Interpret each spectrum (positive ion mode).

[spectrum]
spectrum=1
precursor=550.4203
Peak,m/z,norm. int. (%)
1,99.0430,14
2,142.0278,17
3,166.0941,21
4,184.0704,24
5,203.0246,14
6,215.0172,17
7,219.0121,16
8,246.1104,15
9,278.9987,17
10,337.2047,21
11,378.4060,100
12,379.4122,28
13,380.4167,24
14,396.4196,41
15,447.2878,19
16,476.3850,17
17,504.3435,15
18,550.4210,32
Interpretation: The ion is C29H61NO6P+. This scan alone may not settle the call. Eluted at 596 s.

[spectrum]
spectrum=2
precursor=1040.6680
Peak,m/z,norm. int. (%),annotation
1,184.0734,15,
2,252.2665,28,C17H34N+
3,264.2668,68,C18H34N+
4,265.2699,16,
5,266.2761,11,
6,272.2540,17,
7,273.2592,9,
8,282.2808,10,
9,506.4934,11,C33H64NO2+
10,507.4878,14,C37H63+
11,518.4894,51,C34H64NO2+
12,519.4904,27,C38H63+
13,520.5007,16,
14,536.5001,100,
15,537.5020,28,
16,538.5038,10,
17,698.5605,9,
18,861.6037,8,C50H85O11+
Interpretation: Best ion formula, uncertain: C52H98NO19+. Eluted at 596 s.

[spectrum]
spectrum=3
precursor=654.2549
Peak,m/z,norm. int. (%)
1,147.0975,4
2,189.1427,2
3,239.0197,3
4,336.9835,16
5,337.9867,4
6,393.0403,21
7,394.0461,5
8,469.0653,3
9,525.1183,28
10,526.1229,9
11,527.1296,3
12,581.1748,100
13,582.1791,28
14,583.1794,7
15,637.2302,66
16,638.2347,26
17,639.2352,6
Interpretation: Precursor loses NH3 to 637.2302. No formula scored well. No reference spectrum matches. Eluted at 579 s.

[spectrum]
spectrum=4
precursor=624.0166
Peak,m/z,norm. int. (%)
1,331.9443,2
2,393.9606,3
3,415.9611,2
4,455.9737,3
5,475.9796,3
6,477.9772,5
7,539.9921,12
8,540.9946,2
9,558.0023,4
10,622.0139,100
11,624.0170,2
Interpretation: Reads as inorganic or metal-containing ion. Eluted at 586 s.

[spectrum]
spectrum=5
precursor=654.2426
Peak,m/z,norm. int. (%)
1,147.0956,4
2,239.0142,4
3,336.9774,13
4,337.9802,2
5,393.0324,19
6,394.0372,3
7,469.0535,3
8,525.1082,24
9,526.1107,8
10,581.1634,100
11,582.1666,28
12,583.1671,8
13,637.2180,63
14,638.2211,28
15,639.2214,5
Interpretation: Precursor loses NH3 to 637.2180. Ranked ion formulas (unconfirmed): C30H38F2N3O11+ (93% of fragment height). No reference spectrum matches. Eluted at 580 s.

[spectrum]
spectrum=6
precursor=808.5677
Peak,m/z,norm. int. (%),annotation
1,146.9789,100,C3HNO6+•
2,184.0697,30,
3,263.2318,3,
4,465.2282,4,
5,541.3764,5,
6,603.5222,27,
7,604.5252,9,
8,611.4512,3,
9,625.5049,50,
10,626.5090,23,
11,627.5135,7,
12,629.4666,5,C39H66O4P+
13,665.3631,5,
14,724.4377,8,
15,749.4950,46,C39H74O11P+ loss of C3H9N
16,750.4982,21,
17,751.5001,6,
18,808.5670,59,precursor
Interpretation: Best ion formula, uncertain: C42H83NO11P+. This scan alone may not settle the call. Eluted at 609 s.
Chance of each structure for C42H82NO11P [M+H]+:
  CCCCCCCCCCCCCCCC(=O)OCC(COP(=O)([O-])OCC[N+](C)(C)C)OC(=O)CCCCCCCC1OOC(CCCCCCCC)O1, p=0.28
  something else, p=0.72

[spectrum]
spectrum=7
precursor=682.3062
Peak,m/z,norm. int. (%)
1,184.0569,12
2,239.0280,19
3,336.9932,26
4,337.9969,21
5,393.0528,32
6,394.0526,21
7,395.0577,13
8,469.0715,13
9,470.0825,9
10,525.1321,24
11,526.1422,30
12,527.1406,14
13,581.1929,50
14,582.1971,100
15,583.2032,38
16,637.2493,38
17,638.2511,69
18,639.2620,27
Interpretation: Precursor loses C2H7N to 637.2493. No formula scored well. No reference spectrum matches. Eluted at 583 s.

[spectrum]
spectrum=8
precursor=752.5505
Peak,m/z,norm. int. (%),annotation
1,97.0623,25,
2,107.0832,16,
3,129.0546,16,C6H9O3+
4,133.0962,16,
5,145.1003,17,C11H13+
6,169.0728,16,C8H11NO3+•
7,184.0714,74,
8,253.2827,22,
9,264.2561,18,
10,330.2726,15,
11,361.2699,100,C23H37O3+
12,363.2855,51,C23H39O3+
13,364.2836,23,C22H38NO3+
14,392.2885,34,C20H43NO4P+
15,393.2887,29,
16,504.3390,18,C26H51NO6P+
17,506.3687,25,
18,613.5466,28,
Interpretation: Best ion formula, uncertain: C43H79NO7P+. Class: Glycerophospholipids. This scan alone may not settle the call. Eluted at 600 s.

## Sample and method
Source: Homo sapiens
MS platform: maXis
Method: organic extract, maXis
Material: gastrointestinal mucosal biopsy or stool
Title: Human dataset
